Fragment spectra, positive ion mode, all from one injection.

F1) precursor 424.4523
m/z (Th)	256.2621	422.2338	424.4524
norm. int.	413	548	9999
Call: Composition C28H58NO+; not identified further. This scan alone may not settle the call. RT 10.9 min.

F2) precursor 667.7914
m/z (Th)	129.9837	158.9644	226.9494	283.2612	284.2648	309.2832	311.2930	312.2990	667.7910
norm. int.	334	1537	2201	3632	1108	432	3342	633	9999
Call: Reads as inorganic or metal-containing ion. This scan alone may not settle the call. Confidence 0.76. RT 11.2 min.

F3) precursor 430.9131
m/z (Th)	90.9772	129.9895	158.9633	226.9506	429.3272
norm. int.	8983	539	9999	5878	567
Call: Reads as inorganic or metal-containing ion. Confidence 0.80. RT 11.3 min.

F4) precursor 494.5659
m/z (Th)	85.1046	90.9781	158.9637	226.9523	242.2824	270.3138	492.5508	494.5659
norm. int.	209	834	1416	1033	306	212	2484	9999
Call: Tentative composition C34H72N+. RT 11.3 min.

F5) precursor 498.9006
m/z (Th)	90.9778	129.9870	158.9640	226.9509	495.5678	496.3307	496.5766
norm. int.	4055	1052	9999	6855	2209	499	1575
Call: Likely salt cluster ion: C7H3O10F6Na6+. Confidence 0.96. RT 11.4 min.

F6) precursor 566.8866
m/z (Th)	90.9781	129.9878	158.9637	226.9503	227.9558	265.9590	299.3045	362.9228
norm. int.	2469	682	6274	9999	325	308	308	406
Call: Reads as inorganic or metal-containing ion. Confidence 0.80. RT 11.4 min.

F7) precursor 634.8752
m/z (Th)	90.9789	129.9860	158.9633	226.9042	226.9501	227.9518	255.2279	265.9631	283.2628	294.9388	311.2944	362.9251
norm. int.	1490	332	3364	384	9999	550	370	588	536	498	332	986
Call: Reads as inorganic or metal-containing ion. Confidence 0.80. RT 11.5 min.

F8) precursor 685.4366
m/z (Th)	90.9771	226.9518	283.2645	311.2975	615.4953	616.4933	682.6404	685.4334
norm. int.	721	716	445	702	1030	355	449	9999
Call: Tentative composition C42H63NaO4P+. Another ion of the same compound would help confirm this. RT 11.6 min.

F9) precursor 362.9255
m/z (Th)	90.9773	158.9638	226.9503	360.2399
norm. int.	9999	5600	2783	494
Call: Reads as inorganic or metal-containing ion. Confidence 0.80. RT 11.6 min.

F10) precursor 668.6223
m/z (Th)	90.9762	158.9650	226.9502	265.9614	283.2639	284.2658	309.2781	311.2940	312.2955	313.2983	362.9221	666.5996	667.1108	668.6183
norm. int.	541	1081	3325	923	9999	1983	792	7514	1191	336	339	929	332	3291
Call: Tentative composition C41H82NO5+. RT 11.8 min.
Peak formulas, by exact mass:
- 668.6183 precursor
- 311.2940 C20H39O2+
- 309.2781 C20H37O2+
- 283.2639 C18H35O2+

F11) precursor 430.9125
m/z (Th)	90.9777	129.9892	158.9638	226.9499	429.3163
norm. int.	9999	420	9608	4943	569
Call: Reads as inorganic or metal-containing ion. Confidence 0.80. RT 11.8 min.

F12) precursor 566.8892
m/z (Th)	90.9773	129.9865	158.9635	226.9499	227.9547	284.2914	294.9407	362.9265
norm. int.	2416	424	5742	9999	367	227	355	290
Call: Reads as inorganic or metal-containing ion. Confidence 0.80. RT 12.0 min.

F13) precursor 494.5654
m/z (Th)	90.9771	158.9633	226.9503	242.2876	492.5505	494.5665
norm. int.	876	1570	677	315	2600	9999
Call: Tentative composition C34H72N+. RT 12.0 min.

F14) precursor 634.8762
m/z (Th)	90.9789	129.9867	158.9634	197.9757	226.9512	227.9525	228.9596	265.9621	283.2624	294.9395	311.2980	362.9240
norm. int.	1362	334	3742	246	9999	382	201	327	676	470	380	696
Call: Reads as inorganic or metal-containing ion. Confidence 0.80. RT 12.0 min.

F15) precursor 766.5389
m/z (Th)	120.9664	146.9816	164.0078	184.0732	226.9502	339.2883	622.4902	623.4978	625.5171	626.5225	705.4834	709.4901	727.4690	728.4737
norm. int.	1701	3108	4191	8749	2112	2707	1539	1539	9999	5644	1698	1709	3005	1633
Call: Composition C43H77NO8P+; not identified further. RT 12.2 min.

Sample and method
Organism or sample type: Mus musculus
MS platform: impact
Preparation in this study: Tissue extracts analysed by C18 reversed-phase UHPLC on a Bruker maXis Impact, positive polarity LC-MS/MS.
Method: C18 RP-UHPLC positive maXis Impact
Material: uterus
Keywords: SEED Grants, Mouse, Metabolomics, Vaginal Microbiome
